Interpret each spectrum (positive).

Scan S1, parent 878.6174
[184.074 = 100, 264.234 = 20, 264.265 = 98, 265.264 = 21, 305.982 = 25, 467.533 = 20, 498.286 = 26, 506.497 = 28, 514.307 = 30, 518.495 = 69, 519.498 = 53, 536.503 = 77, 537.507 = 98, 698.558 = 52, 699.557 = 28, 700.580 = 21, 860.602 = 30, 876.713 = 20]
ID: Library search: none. Formula: undetermined. Mass differences fit H2O to 860.602. Retention 10.4 min.

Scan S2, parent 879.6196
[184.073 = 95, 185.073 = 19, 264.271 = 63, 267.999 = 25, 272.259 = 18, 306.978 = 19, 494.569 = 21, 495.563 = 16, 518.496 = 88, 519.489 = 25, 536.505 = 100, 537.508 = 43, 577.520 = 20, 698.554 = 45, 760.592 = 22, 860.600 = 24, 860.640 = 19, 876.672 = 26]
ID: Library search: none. Formula: undetermined. Retention 10.3 min.

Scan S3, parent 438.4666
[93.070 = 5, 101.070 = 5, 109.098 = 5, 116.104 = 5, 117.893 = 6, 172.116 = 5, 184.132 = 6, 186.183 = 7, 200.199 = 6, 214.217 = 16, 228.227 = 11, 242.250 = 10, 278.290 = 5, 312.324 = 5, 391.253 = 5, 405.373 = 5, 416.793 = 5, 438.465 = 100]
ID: Tentative composition C29H60NO+. Retention 10.5 min.

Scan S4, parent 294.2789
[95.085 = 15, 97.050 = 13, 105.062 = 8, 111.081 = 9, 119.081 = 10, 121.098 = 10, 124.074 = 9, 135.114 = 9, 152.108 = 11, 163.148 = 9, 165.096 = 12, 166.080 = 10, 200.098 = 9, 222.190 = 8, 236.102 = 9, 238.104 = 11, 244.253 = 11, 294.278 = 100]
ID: Tentative composition C19H36NO+. Retention 10.3 min.

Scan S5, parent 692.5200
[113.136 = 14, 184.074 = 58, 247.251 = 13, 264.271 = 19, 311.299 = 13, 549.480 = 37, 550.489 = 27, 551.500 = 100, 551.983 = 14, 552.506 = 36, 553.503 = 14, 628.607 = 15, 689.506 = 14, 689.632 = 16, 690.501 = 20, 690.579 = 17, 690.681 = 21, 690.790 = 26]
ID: Tentative composition C37H75NO8P+. Retention 10.2 min.

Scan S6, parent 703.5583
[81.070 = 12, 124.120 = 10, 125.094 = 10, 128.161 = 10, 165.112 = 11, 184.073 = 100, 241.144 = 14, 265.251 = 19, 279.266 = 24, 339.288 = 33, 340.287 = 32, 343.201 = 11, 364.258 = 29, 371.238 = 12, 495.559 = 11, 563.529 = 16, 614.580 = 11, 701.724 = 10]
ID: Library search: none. Formula: undetermined. Low-mass fragments fit 81.070 C6H9+. Retention 13.3 min.

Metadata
Study organism: Pseudomonas aeruginosa group
MS platform: maXis
Study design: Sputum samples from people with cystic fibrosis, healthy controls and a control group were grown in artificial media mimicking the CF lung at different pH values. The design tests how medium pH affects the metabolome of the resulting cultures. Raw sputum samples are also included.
Material: sputum culture in artificial CF medium
Setting: pH 8.5
Health: cystic fibrosis
Dataset: WinCF pH Experiments
Tags: cystic fibrosis
